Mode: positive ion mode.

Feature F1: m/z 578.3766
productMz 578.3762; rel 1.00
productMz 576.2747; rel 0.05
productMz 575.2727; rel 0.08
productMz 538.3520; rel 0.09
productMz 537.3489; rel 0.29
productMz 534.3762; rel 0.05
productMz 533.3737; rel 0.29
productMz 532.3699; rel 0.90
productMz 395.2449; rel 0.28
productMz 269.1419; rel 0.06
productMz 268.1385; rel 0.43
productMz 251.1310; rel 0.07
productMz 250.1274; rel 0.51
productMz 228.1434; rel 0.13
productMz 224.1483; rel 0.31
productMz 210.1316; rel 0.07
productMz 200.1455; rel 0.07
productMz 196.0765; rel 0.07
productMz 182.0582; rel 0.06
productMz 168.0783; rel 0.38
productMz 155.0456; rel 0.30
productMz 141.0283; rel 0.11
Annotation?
Neutral losses: CH2O2 to 532.3699. By mass alone: 155.0456 C6H7N2O3+. Observed at 3.0 min.

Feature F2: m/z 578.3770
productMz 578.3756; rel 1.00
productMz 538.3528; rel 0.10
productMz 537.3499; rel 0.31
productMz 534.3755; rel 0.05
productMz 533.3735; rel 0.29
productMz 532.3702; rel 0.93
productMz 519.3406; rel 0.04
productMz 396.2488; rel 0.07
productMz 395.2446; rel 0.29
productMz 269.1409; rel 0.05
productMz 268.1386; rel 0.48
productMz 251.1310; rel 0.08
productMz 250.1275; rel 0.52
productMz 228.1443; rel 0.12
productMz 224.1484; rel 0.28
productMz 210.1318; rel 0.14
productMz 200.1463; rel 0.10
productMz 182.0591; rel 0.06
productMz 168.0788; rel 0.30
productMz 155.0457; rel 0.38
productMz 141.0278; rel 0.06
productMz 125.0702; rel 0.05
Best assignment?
Neutral losses: CH2O2 to 532.3702. By mass alone: 155.0457 C6H7N2O3+. Observed at 3.0 min.

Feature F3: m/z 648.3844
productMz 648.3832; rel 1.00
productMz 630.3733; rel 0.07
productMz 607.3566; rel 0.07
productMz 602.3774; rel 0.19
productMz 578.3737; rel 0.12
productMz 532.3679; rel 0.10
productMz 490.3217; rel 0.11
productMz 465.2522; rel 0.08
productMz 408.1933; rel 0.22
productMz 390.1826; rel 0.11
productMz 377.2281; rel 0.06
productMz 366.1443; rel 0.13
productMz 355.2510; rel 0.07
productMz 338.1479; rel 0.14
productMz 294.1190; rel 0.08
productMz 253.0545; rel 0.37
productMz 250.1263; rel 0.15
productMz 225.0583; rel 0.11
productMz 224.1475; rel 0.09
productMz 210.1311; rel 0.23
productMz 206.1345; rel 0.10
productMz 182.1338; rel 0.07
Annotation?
Neutral losses: H2O to 630.3733, CH2O2 to 602.3774. Observed at 3.0 min.

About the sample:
Organism: Moorena bouillonii
Instrument: impact HD
Study design: Crude extracts of field-collected -cultured Moorena bouillonii and related Lyngbya cyanobacteria from many tropical sites were profiled by LC-MS/MS for molecular networking. Samples include QC and analysis blanks; sites include shrimp-associated and non-associated collections.
Setting: Paracel Islands
Extract: dichloromethane-methanol (2:1)
Shrimp association: shrimp
Latitude and longitude as deposited: 16.85 N, 112.35 E
Material: cyanobacterial biomass
Project: Moorena bouillonii extracts
